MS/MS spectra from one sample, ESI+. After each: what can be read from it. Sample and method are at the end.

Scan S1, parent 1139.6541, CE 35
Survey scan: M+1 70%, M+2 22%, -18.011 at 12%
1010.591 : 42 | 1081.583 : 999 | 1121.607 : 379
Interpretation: Tentatively Aureobasidin A, CCC(C)C1NC(=O)C2CCCN2C(=O)C(Cc2ccccc2)N(C)C(=O)C(Cc2ccccc2)NC(=O)C(C(C)C)N(C)C(=O)C(C(C)CC)OC(=O)C(C(C)(C)O)N(C)C(=O)C(CC(C)C)NC(=O)C(C(C)C)N(C)C1=O or a related isomer (C60H92N8O11, [M+K]+). Another ion of the same compound would help confirm this. Confidence 0.69. tR 3293 s.

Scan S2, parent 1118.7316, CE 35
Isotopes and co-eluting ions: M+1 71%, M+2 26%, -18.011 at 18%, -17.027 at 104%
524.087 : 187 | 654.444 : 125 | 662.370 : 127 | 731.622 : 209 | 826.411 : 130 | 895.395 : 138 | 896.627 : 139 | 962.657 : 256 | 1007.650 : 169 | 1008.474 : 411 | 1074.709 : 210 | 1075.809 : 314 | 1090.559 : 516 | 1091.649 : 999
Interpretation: Ion formula probably C60H96N9O11+. Another ion of the same compound would help confirm this. Some main peaks are unassigned, so the spectrum may be mixed. tR 2993 s.

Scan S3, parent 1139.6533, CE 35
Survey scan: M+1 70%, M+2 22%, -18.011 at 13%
1010.561 : 48 | 1081.568 : 999 [C56H82KN8O11+ loss of C4H10] | 1121.595 : 387
Interpretation: Tentatively Aureobasidin A, CCC(C)C1NC(=O)C2CCCN2C(=O)C(Cc2ccccc2)N(C)C(=O)C(Cc2ccccc2)NC(=O)C(C(C)C)N(C)C(=O)C(C(C)CC)OC(=O)C(C(C)(C)O)N(C)C(=O)C(CC(C)C)NC(=O)C(C(C)C)N(C)C1=O or a related isomer (C60H92N8O11, [M+K]+). Another ion of the same compound would help confirm this. Confidence 0.56. tR 3300 s.

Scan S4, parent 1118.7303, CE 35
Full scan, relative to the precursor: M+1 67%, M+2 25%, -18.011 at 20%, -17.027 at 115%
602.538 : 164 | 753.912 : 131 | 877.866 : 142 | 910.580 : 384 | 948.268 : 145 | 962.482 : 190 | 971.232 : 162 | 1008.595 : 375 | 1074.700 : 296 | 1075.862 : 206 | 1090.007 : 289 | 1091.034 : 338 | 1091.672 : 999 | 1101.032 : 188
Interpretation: Ion formula probably C60H96N9O11+. Another ion of the same compound would help confirm this. Some main peaks are unassigned, so the spectrum may be mixed. tR 2995 s.

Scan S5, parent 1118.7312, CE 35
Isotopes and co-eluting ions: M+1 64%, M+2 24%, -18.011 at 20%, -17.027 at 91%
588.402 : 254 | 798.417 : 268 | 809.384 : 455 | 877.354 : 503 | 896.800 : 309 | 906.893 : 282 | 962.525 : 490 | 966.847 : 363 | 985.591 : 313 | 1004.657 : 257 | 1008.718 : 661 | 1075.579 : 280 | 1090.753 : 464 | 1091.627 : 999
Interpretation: Ion formula probably C60H96N9O11+. Another ion of the same compound would help confirm this. Some main peaks are unassigned, so the spectrum may be mixed. tR 3068 s.

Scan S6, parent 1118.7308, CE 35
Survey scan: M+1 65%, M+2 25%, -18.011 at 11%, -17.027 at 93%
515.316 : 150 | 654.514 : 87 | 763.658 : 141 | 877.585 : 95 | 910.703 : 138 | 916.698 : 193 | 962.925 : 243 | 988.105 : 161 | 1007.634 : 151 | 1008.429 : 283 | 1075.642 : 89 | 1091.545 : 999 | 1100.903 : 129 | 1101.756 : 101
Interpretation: Ion formula probably C60H96N9O11+. Another ion of the same compound would help confirm this. Some main peaks are unassigned, so the spectrum may be mixed. tR 3083 s.

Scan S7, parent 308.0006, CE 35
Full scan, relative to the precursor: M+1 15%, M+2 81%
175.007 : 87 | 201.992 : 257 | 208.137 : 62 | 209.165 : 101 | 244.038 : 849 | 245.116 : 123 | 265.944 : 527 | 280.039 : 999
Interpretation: Likely inorganic or metal-containing ion. A better scan would help confirm this. Confidence 0.78. tR 3307 s.

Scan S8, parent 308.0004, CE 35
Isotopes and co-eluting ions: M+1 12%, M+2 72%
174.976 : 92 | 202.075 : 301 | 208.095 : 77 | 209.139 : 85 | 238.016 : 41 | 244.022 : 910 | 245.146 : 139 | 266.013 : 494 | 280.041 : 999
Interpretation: Likely inorganic or metal-containing ion. A better scan would help confirm this. Confidence 0.78. tR 3305 s.

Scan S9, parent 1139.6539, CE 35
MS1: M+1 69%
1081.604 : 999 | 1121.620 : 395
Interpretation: Tentatively Aureobasidin A, CCC(C)C1NC(=O)C2CCCN2C(=O)C(Cc2ccccc2)N(C)C(=O)C(Cc2ccccc2)NC(=O)C(C(C)C)N(C)C(=O)C(C(C)CC)OC(=O)C(C(C)(C)O)N(C)C(=O)C(CC(C)C)NC(=O)C(C(C)C)N(C)C1=O or a related isomer (C60H92N8O11, [M+K]+). Another ion of the same compound would help confirm this. Confidence 0.66. tR 3292 s.

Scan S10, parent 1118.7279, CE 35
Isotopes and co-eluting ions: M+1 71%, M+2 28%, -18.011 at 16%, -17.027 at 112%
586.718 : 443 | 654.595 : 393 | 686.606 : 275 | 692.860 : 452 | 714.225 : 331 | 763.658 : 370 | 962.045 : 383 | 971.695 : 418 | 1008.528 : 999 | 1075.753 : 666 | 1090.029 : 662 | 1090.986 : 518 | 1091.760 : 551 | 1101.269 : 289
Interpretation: Ion formula probably C60H96N9O11+. Another ion of the same compound would help confirm this. Some main peaks are unassigned, so the spectrum may be mixed. tR 3070 s.

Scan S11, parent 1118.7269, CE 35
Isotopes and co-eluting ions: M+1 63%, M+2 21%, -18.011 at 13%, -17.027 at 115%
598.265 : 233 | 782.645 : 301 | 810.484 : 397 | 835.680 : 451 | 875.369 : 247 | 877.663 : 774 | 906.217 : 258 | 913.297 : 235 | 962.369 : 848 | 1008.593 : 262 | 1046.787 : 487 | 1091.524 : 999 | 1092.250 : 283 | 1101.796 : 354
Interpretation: Ion formula probably C60H96N9O11+. Another ion of the same compound would help confirm this. Some main peaks are unassigned, so the spectrum may be mixed. tR 2989 s.

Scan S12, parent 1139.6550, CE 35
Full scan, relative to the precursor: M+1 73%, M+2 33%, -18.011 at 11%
1081.579 : 999 [C56H82KN8O11+ loss of C4H10] | 1121.605 : 337
Interpretation: Tentatively Aureobasidin A, CCC(C)C1NC(=O)C2CCCN2C(=O)C(Cc2ccccc2)N(C)C(=O)C(Cc2ccccc2)NC(=O)C(C(C)C)N(C)C(=O)C(C(C)CC)OC(=O)C(C(C)(C)O)N(C)C(=O)C(CC(C)C)NC(=O)C(C(C)C)N(C)C1=O or a related isomer (C60H92N8O11, [M+K]+). Another ion of the same compound would help confirm this. Confidence 0.69. tR 3298 s.

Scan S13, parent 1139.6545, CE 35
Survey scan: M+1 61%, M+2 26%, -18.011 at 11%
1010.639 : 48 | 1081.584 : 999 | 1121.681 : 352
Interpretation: Tentatively Aureobasidin A, CCC(C)C1NC(=O)C2CCCN2C(=O)C(Cc2ccccc2)N(C)C(=O)C(Cc2ccccc2)NC(=O)C(C(C)C)N(C)C(=O)C(C(C)CC)OC(=O)C(C(C)(C)O)N(C)C(=O)C(CC(C)C)NC(=O)C(C(C)C)N(C)C1=O or a related isomer (C60H92N8O11, [M+K]+). Another ion of the same compound would help confirm this. Confidence 0.51. tR 3284 s.

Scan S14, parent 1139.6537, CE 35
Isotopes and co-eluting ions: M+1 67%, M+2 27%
1081.590 : 999 [C58H86KN6O11+ loss of C2H6N2] | 1121.669 : 366
Interpretation: Tentatively Aureobasidin A, CCC(C)C1NC(=O)C2CCCN2C(=O)C(Cc2ccccc2)N(C)C(=O)C(Cc2ccccc2)NC(=O)C(C(C)C)N(C)C(=O)C(C(C)CC)OC(=O)C(C(C)(C)O)N(C)C(=O)C(CC(C)C)NC(=O)C(C(C)C)N(C)C1=O or a related isomer (C60H92N8O11, [M+K]+). Another ion of the same compound would help confirm this. Confidence 0.52. tR 3290 s.

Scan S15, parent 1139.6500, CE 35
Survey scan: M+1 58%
1010.611 : 42 | 1081.576 : 999 [C56H82KN8O11+ loss of C4H10] | 1121.645 : 357 [C60H90KN8O10+ loss of H2O]
Interpretation: Tentatively Aureobasidin A, CCC(C)C1NC(=O)C2CCCN2C(=O)C(Cc2ccccc2)N(C)C(=O)C(Cc2ccccc2)NC(=O)C(C(C)C)N(C)C(=O)C(C(C)CC)OC(=O)C(C(C)(C)O)N(C)C(=O)C(CC(C)C)NC(=O)C(C(C)C)N(C)C1=O or a related isomer (C60H92N8O11, [M+K]+). Another ion of the same compound would help confirm this. Confidence 0.50. tR 3295 s.

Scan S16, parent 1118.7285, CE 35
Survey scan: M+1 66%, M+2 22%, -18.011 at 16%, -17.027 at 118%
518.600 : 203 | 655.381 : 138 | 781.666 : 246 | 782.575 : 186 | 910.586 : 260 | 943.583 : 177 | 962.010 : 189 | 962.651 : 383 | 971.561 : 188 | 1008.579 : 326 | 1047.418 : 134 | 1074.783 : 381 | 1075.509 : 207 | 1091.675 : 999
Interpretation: Ion formula probably C60H96N9O11+. Another ion of the same compound would help confirm this. Some main peaks are unassigned, so the spectrum may be mixed. tR 2996 s.

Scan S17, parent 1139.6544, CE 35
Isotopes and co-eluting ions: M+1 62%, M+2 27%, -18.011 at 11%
1010.486 : 50 | 1081.571 : 999 [C56H82KN8O11+ loss of C4H10] | 1121.588 : 389
Interpretation: Tentatively Aureobasidin A, CCC(C)C1NC(=O)C2CCCN2C(=O)C(Cc2ccccc2)N(C)C(=O)C(Cc2ccccc2)NC(=O)C(C(C)C)N(C)C(=O)C(C(C)CC)OC(=O)C(C(C)(C)O)N(C)C(=O)C(CC(C)C)NC(=O)C(C(C)C)N(C)C1=O or a related isomer (C60H92N8O11, [M+K]+). Another ion of the same compound would help confirm this. Confidence 0.69. tR 3287 s.

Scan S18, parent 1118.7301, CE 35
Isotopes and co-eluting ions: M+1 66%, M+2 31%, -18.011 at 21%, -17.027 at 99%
934.593 : 156 | 948.591 : 165 | 960.981 : 189 | 962.610 : 577 | 964.146 : 217 | 980.627 : 168 | 1008.707 : 344 | 1061.602 : 293 | 1062.684 : 387 | 1074.986 : 206 | 1075.764 : 499 | 1090.184 : 312 | 1091.713 : 999 [C59H95N8O11+ loss of HCN] | 1101.917 : 208
Interpretation: Ion formula probably C60H96N9O11+. Another ion of the same compound would help confirm this. Confidence 0.80. tR 3081 s.

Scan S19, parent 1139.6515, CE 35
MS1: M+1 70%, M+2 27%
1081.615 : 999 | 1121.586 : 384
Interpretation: Tentatively Aureobasidin A, CCC(C)C1NC(=O)C2CCCN2C(=O)C(Cc2ccccc2)N(C)C(=O)C(Cc2ccccc2)NC(=O)C(C(C)C)N(C)C(=O)C(C(C)CC)OC(=O)C(C(C)(C)O)N(C)C(=O)C(CC(C)C)NC(=O)C(C(C)C)N(C)C1=O or a related isomer (C60H92N8O11, [M+K]+). Another ion of the same compound would help confirm this. Confidence 0.68. tR 3280 s.

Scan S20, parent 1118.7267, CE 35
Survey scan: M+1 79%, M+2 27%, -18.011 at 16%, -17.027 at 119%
586.341 : 132 | 598.175 : 148 | 651.262 : 115 [C33H39N4O10+] | 749.552 : 159 | 837.689 : 310 | 877.564 : 309 | 962.413 : 243 | 978.530 : 151 | 1000.148 : 184 | 1007.618 : 245 | 1008.692 : 417 | 1075.683 : 161 [C58H91N8O11+ loss of C2H5N] | 1091.046 : 226 | 1091.721 : 999 [C59H95N8O11+ loss of HCN]
Interpretation: Ion formula probably C60H96N9O11+. Another ion of the same compound would help confirm this. Confidence 0.72. tR 2991 s.

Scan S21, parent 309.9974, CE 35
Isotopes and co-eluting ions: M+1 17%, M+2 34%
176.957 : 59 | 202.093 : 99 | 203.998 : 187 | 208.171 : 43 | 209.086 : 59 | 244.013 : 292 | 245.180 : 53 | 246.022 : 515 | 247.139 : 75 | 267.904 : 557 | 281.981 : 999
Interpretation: Likely inorganic or metal-containing ion. Confidence 0.80. tR 3308 s.

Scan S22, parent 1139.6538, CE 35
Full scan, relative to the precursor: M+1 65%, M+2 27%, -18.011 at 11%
1010.628 : 41 | 1081.592 : 999 [C58H86KN6O11+ loss of C2H6N2] | 1121.636 : 383 [C60H90KN8O10+ loss of H2O]
Interpretation: Tentatively Aureobasidin A, CCC(C)C1NC(=O)C2CCCN2C(=O)C(Cc2ccccc2)N(C)C(=O)C(Cc2ccccc2)NC(=O)C(C(C)C)N(C)C(=O)C(C(C)CC)OC(=O)C(C(C)(C)O)N(C)C(=O)C(CC(C)C)NC(=O)C(C(C)C)N(C)C1=O or a related isomer (C60H92N8O11, [M+K]+). Another ion of the same compound would help confirm this. Confidence 0.68. tR 3289 s.

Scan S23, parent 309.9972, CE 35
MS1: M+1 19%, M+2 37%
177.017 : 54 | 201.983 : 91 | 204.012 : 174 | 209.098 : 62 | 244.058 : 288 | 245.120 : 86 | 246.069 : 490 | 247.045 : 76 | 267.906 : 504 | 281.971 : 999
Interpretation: Likely inorganic or metal-containing ion. A better scan would help confirm this. Confidence 0.78. tR 3307 s.

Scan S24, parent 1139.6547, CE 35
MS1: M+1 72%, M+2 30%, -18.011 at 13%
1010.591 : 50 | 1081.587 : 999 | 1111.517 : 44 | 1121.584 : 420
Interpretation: Tentatively Aureobasidin A, CCC(C)C1NC(=O)C2CCCN2C(=O)C(Cc2ccccc2)N(C)C(=O)C(Cc2ccccc2)NC(=O)C(C(C)C)N(C)C(=O)C(C(C)CC)OC(=O)C(C(C)(C)O)N(C)C(=O)C(CC(C)C)NC(=O)C(C(C)C)N(C)C1=O or a related isomer (C60H92N8O11, [M+K]+). Another ion of the same compound would help confirm this. Confidence 0.69. tR 3282 s.

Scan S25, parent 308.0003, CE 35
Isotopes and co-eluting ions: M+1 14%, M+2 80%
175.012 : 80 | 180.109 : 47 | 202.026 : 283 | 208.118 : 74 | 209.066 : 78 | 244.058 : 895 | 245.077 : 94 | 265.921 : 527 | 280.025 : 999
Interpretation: Likely inorganic or metal-containing ion. A better scan would help confirm this. Confidence 0.78. tR 3306 s.

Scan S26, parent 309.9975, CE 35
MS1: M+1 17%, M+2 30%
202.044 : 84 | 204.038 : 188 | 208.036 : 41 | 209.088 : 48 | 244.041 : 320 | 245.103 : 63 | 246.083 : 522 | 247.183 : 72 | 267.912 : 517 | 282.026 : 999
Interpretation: Likely inorganic or metal-containing ion. A better scan would help confirm this. Confidence 0.78. tR 3309 s.

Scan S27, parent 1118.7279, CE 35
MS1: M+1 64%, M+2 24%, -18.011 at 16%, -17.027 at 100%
588.242 : 156 | 722.294 : 138 [C33H40N9O10+] | 948.593 : 204 | 957.539 : 133 | 962.865 : 136 | 971.641 : 142 | 1007.594 : 142 | 1008.506 : 521 | 1013.660 : 241 | 1074.710 : 208 | 1075.725 : 373 [C59H95N8O10+ loss of HNCO] | 1089.796 : 178 | 1090.689 : 280 [C58H92N9O11+ loss of C2H4] | 1091.694 : 999
Interpretation: Ion formula probably C60H96N9O11+. Another ion of the same compound would help confirm this. Confidence 0.68. tR 2987 s.

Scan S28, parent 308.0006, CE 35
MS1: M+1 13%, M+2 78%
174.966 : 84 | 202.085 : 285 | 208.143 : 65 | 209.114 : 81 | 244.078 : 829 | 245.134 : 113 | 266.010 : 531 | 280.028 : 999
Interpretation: Likely inorganic or metal-containing ion. A better scan would help confirm this. Confidence 0.78. tR 3309 s.

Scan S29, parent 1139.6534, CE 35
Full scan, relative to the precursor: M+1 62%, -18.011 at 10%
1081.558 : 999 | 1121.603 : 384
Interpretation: Ion formula probably C60H92KN8O11+. Another ion of the same compound would help confirm this. Some main peaks are unassigned, so the spectrum may be mixed. tR 3297 s.

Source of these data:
Species named by the depositors: Brassica oleracea var. capitata
Mass spectrometer: LTQ-FT (Thermo Fisher Scientific)
Sample: organism: Brassica oleracea var. capitata; tissue: leaf; cultivar: Hatukoi
Project: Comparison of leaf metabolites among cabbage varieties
